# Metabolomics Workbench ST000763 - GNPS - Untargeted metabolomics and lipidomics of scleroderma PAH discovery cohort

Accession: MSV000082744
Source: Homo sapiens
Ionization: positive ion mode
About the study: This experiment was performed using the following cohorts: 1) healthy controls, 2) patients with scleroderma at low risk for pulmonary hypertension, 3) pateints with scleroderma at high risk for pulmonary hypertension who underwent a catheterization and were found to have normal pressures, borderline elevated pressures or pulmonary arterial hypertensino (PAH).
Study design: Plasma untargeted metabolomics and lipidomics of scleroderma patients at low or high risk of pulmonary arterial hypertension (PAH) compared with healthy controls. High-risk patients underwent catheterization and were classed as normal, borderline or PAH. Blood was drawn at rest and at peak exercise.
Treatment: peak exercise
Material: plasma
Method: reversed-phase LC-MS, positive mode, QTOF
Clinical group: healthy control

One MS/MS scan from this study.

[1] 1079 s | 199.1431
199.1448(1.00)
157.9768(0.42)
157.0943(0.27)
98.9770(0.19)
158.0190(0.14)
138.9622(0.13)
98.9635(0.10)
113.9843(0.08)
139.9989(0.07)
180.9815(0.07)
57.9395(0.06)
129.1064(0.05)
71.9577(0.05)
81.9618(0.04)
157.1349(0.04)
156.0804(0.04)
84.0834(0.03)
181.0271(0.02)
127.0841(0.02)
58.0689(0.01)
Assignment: Ion formula probably C10H19N2O2+. This scan alone may not settle the call.
